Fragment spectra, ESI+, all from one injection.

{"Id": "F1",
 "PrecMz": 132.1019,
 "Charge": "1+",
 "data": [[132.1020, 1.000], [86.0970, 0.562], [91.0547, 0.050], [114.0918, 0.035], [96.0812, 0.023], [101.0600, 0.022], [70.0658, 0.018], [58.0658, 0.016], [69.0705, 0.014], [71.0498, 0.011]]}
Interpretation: Tentatively Isoleucine, CCC(C)C(N)C(=O)O or a related isomer (C6H13NO2, [M+H]+). Class: Carboxylic acids and derivatives. (p = 0.51). RT = 5.9 min Collision energy 35.
Assigned peaks: m/z 132.1020 C6H14NO2+ (precursor) | m/z 114.0918 C6H12NO+ | m/z 96.0812 C6H10N+ | m/z 86.0970 C5H12N+
Ranked candidates for C6H13NO2 [M+H]+: Isoleucine, CCC(C)C(N)C(=O)O (0.26) | Leucine, CC(C)CC(N)C(=O)O (0.09) | Norleucine, CCCCC(N)C(=O)O (0.03) | not listed (0.62)

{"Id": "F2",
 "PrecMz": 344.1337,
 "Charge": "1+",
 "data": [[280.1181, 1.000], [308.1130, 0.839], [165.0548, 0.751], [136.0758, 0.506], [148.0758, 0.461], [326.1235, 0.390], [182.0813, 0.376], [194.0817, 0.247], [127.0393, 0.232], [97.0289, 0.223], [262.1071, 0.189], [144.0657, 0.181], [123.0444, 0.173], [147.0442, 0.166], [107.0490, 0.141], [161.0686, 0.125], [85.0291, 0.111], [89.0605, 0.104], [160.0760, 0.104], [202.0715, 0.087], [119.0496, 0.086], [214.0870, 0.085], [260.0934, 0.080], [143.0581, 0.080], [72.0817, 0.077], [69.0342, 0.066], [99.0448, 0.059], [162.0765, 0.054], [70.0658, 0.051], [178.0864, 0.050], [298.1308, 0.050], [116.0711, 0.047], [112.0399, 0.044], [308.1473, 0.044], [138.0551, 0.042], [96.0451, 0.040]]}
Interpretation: Mass differences fit H2O to 326.1235, 2 H2O to 308.1130, CH2O2 + H2O to 280.1181, C6H10O5 to 182.0813. By mass alone: 89.0605 C4H9O2+, 85.0291 C4H5O2+, 72.0817 C4H10N+, 70.0658 C4H8N+. No confident formula. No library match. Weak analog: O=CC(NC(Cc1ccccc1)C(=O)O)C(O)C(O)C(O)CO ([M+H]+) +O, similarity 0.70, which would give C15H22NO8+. RT = 5.9 min Collision energy 35.

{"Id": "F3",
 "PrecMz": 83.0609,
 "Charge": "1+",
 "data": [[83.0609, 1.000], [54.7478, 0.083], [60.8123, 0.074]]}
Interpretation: Ion formula probably C4H7N2+. Another ion of the same compound would help confirm this. RT = 6.1 min Collision energy 35.
